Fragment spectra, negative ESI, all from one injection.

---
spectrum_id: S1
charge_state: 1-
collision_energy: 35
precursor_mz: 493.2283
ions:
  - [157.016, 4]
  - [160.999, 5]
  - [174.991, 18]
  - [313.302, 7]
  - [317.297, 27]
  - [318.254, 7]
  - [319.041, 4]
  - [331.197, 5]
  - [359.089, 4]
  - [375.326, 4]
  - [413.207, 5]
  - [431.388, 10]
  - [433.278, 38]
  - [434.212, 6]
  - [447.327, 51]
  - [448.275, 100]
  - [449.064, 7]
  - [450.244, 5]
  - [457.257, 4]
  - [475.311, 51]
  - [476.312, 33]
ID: Tentative composition C22H37O12-. Much of the strong signal is not assigned to this ion. Observed at 51.5 min.

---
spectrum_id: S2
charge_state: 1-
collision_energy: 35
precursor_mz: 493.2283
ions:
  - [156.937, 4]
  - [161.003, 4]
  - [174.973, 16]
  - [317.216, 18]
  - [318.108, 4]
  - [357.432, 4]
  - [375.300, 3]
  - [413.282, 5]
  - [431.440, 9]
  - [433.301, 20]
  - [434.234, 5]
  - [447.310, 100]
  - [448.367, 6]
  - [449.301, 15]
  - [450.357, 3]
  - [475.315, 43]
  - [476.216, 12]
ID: The ion is C22H37O12-. Another ion of the same compound would help confirm this. Much of the strong signal is not assigned to this ion. Observed at 51.6 min.

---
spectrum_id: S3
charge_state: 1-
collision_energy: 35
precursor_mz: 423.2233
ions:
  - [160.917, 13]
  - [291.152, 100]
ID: Tentative composition C19H35O10-. This scan alone may not settle the call. Much of the strong signal is not assigned to this ion. Observed at 51.6 min.

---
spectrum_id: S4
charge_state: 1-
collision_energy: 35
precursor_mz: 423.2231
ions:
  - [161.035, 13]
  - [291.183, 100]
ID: Tentative composition C19H35O10-. This scan alone may not settle the call. Observed at 51.6 min.

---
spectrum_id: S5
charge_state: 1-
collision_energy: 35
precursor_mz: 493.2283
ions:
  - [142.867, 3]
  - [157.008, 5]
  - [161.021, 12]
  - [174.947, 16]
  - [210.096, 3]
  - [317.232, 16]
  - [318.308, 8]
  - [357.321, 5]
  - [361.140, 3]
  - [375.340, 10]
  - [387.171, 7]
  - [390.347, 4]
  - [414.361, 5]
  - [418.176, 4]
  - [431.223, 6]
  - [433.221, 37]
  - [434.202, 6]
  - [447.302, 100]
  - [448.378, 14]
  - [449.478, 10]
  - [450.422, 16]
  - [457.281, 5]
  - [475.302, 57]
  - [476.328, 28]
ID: The ion is C22H37O12-. Another ion of the same compound would help confirm this. Much of the strong signal is not assigned to this ion. Observed at 51.6 min.

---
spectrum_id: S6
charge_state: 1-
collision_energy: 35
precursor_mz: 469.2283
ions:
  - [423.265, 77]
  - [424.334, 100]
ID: The ion is C20H37O12-. Another ion of the same compound would help confirm this. Much of the strong signal is not assigned to this ion. Observed at 51.6 min.

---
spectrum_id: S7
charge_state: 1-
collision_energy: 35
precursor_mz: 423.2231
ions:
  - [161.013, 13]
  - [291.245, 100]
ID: Tentative composition C19H35O10-. This scan alone may not settle the call. Much of the strong signal is not assigned to this ion. Observed at 51.6 min.

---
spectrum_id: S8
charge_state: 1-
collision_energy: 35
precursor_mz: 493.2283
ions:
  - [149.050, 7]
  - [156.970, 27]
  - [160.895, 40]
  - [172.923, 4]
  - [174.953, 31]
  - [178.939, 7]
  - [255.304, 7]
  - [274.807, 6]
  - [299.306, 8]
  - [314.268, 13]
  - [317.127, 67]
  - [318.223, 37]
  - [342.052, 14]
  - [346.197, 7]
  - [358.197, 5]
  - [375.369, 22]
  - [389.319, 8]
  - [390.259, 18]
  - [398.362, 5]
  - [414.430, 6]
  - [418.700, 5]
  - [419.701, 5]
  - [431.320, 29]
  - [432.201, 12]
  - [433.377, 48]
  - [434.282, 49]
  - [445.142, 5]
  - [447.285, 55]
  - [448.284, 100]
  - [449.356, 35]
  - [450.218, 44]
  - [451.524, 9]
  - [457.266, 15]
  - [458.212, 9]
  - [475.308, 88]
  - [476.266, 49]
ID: The ion is C22H37O12-. Another ion of the same compound would help confirm this. Much of the strong signal is not assigned to this ion. Observed at 51.6 min.

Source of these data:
Listed for the study as a whole: Petroselinum crispum, blank sample
Acquired on: LTQ-FT (Thermo Fisher Scientific)
Sample metadata: treatment: cultivation shelf grown; cultivar: Paramount; tissue: shoot
Title: LC-MS analysis of parsley
